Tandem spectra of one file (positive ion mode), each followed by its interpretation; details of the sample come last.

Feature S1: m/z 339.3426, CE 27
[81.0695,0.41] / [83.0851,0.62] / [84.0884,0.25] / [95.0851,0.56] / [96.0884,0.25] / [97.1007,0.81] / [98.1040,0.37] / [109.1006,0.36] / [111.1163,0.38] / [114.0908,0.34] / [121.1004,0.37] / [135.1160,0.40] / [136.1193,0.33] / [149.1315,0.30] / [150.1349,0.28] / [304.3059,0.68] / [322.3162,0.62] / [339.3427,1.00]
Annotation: A weak lead: FA 22:1 amide, C22H43NO, [M+H]+. What was isolated is the M+1 isotope of that ion. (p = 0.89). tR 8.6 min.

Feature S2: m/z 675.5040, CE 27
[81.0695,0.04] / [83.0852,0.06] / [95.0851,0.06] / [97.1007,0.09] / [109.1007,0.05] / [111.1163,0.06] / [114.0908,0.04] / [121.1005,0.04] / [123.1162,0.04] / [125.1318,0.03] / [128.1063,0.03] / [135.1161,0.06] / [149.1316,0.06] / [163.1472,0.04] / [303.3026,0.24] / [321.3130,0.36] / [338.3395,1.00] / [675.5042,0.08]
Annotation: Low-mass fragments fit 149.1316 C11H17+, 135.1161 C10H15+, 111.1163 C8H15+, 109.1007 C8H13+, 97.1007 C7H13+, 95.0851 C7H11+, 83.0852 C6H11+. No formula scored well. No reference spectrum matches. The spectrum may be mixed. tR 8.6 min.

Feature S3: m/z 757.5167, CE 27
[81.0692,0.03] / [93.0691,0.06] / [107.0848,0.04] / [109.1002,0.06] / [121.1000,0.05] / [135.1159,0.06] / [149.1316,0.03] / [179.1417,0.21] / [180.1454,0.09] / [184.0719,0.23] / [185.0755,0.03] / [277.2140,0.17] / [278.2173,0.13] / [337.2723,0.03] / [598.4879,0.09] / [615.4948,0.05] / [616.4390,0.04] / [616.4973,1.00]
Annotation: Best ion formula, uncertain: C41H75NO9P+. What was isolated is the M+1 isotope of that ion. (p = 0.65). tR 8.8 min.

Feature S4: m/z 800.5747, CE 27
[86.0960,0.03] / [184.0720,1.00] <C5H15NO4P+> / [185.0754,0.03] / [782.5640,0.03]
Annotation: Best ion formula, uncertain: C44H83NO9P+. Likely class: Glycerophospholipids. (p = 0.88). tR 8.8 min.

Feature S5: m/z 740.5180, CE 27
[81.0694,0.10] <C6H9+> / [95.0851,0.11] <C7H11+> / [109.1005,0.07] <C8H13+> / [121.1004,0.06] <C9H13+> / [123.1160,0.04] <C9H15+> / [135.1160,0.08] <C10H15+> / [137.1316,0.04] <C10H17+> / [149.1317,0.04] <C11H17+> / [161.1315,0.04] <C12H17+> / [243.2091,0.05] <C18H27+> / [261.2192,0.06] <C18H29O+> / [265.2505,0.07] <C18H33O+> / [279.2300,0.13] <C18H31O2+> / [306.2768,0.20] <C20H36NO+> / [317.2452,0.19] <C21H33O2+> / [337.2711,0.12] <C21H37O3+> / [339.2868,0.06] <C21H39O3+> / [599.4993,1.00] <C39H67O4+>
Annotation: Likely formula C41H74NO8P ([M+H]+, ion C41H75NO8P+). Likely class: Glycerophospholipids. (p = 0.99). tR 8.8 min.

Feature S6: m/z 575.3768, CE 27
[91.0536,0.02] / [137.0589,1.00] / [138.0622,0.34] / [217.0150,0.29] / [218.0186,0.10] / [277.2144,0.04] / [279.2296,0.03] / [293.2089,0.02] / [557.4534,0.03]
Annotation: Likely formula C30H52O7S ([M+NH4]+, ion C30H56NO7S+). What was isolated is the M+1 isotope of that ion. (p = 0.74). tR 8.9 min.

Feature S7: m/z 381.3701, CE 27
[81.0695,0.06] <C6H9+> / [83.0851,0.07] <C6H11+> / [85.1007,0.06] <C6H13+> / [95.0851,0.11] <C7H11+> / [97.1007,0.09] <C7H13+> / [99.0799,0.04] <C6H11O+> / [109.1006,0.09] <C8H13+> / [111.1163,0.04] <C8H15+> / [113.0955,0.07] <C7H13O+> / [121.1005,0.03] <C9H13+> / [123.1161,0.05] <C9H15+> / [127.1110,0.03] <C8H15O+> / [135.1160,0.03] <C10H15+> / [137.1317,0.03] <C10H17+> / [141.1265,0.02] <C9H17O+> / [151.1471,0.02] <C11H19+> / [345.3493,0.02] <C25H45+ (2 H2O lost)> / [381.3700,1.00] <C25H49O2+ (precursor)>
Annotation: Likely formula C25H48O2 ([M+H]+, ion C25H49O2+). (p = 0.86). tR 8.9 min.

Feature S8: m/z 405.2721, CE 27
[83.0599,0.09] <C4H7N2+> / [84.0439,0.16] <C4H6NO+> / [101.0703,0.12] <C4H9N2O+> / [102.0544,0.04] <C4H8NO2+> / [105.0693,0.04] <C8H9+> / [119.0850,0.05] <C9H11+> / [129.0650,0.64] <C5H9N2O2+> / [130.0491,1.00] <C5H8NO3+> / [131.0848,0.04] <C10H11+> / [133.1006,0.08] <C10H13+> / [135.1163,0.04] <C10H15+> / [147.0755,0.65] <C5H11N2O3+> / [147.1160,0.09] <C11H15+> / [159.1156,0.10] <C12H15+> / [161.1314,0.09] <C12H17+> / [173.1318,0.07] <C13H17+> / [241.1934,0.10] <C18H25+> / [259.2036,0.24] <C18H27O+>
Annotation: Likely formula C23H36N2O4 ([M+H]+, ion C23H37N2O4+). Likely class: Carboxylic acids and derivatives. (p = 0.75). tR 8.9 min.

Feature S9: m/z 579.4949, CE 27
[81.0694,0.34] <C6H9+> / [95.0851,0.24] <C7H11+> / [97.1005,0.09] <C7H13+> / [109.1005,0.21] <C8H13+> / [121.1003,0.18] <C9H13+> / [123.1161,0.39] <C9H15+> / [135.1160,0.13] <C10H15+> / [137.1316,0.10] <C10H17+> / [141.1264,0.11] <C9H17O+> / [147.1156,0.10] <C11H15+> / [159.0406,0.73] / [173.1313,0.09] <C13H17+> / [243.2087,0.12] <C18H27+> / [261.2197,0.26] <C18H29O+> / [277.2139,0.15] <C18H29O2+> / [279.2301,1.00] <C18H31O2+> / [297.2399,0.13] <C18H33O3+> / [499.3734,0.37]
Annotation: Likely formula C36H66O5 ([M+H]+, ion C36H67O5+). Likely class: Fatty Acyls. (p = 0.87). tR 8.9 min.
Candidates for C36H66O5 [M+H]+, with the chance of each: CCCCCCC(O)CC=CCCCCCCCC(=O)OC(CC=CCCCCCCCC(=O)O)CCCCCC (0.14); CCCCCCC(CCCCCCCCCCC(=O)O)OC(=O)CCCCCCCC=CCC1OC1CCCCC (in silico) (0.07); CCCCCC=CCC(CCCCCCCCC(=O)O)OC(CC=CCCCCC)CCCCCCCCC(=O)O (0.05); CCCCCC=CCCC(CCCCCCCC(=O)O)OC(CCC=CCCCCC)CCCCCCCC(=O)O (0.03); something else (0.71)

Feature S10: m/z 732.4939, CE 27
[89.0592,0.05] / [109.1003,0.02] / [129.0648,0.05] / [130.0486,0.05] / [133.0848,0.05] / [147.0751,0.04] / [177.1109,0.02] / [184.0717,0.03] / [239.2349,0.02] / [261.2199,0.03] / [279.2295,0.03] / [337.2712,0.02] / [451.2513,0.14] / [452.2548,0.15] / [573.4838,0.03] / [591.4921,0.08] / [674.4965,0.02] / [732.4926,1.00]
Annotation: Low-mass fragments fit 147.0751 C5H11N2O3+, 109.1003 C8H13+, 89.0592 C4H9O2+. No formula scored well. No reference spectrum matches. tR 9.0 min.

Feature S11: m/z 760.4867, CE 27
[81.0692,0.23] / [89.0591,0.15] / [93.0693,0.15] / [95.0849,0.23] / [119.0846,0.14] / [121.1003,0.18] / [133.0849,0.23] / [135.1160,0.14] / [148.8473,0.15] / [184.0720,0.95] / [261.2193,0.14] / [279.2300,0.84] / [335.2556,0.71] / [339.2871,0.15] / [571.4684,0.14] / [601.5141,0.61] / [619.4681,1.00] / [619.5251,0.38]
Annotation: Precursor loses C2H8NO4P to 619.4681. Low-mass fragments fit 135.1160 C10H15+, 121.1003 C9H13+, 119.0846 C9H11+, 95.0849 C7H11+, 93.0693 C7H9+, 89.0591 C4H9O2+, 81.0692 C6H9+. No formula scored well. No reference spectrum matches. The spectrum may be mixed. tR 9.1 min.

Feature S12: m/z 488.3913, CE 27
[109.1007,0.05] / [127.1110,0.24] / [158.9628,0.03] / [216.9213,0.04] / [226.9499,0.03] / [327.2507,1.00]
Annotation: Formula candidates: C27H54NO6+ 0.42. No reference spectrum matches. tR 9.1 min.

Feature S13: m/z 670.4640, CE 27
[119.0849,1.00] <C9H11+> / [129.0539,0.03] / [279.2299,0.02] / [337.2714,0.02] / [339.2870,0.10] <C21H39O3+> / [353.2663,0.03] / [385.2923,0.02] / [617.5100,0.03]
Annotation: Best ion formula, uncertain: C40H64NO7+. This scan alone may not settle the call. (p = 0.74). tR 9.3 min.

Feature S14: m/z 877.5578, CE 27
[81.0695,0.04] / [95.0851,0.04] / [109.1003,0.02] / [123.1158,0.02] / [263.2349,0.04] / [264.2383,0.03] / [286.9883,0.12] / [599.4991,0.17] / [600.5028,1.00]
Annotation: Probably PI 36:4, C45H79O13P, as [M+NH4]+. What was isolated is the M+1 isotope of that ion. (p = 0.71). tR 9.4 min.

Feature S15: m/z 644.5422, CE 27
[81.0694,0.06] <C6H9+> / [89.0593,0.08] / [95.0850,0.08] <C7H11+> / [109.1007,0.07] <C8H13+> / [123.1158,0.05] <C9H15+> / [133.0851,0.09] / [137.1313,0.04] / [227.1261,0.04] / [229.1414,0.04] / [243.2093,0.07] <C18H27+> / [261.2194,0.11] <C18H29O+> / [279.2299,0.32] <C18H31O2+> / [313.2715,1.00] <C19H37O3+> / [335.2565,0.05] <C21H35O3+> / [353.2661,0.40] <C21H37O4+> / [371.2767,0.15] <C21H39O5+> / [591.4943,0.37] <C37H67O5+ (2 H2O + NH3 lost)> / [609.5041,0.13] <C37H69O6+ (H2O + NH3 lost)>
Annotation: Best ion formula, uncertain: C37H74NO7+. tR 9.4 min.

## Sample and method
Organism or sample type: Helicoverpa armigera
Instrument: Thermo Fusion Tribrid Orbitrap
Study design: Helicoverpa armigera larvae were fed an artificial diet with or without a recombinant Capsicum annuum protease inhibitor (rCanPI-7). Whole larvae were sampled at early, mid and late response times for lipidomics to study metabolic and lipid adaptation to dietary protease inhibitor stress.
Medium: artificial diet
Material: whole larvae
Treatment: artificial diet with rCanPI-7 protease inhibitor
Method: positive mode
Time: early response (0.5-6 h)
Project: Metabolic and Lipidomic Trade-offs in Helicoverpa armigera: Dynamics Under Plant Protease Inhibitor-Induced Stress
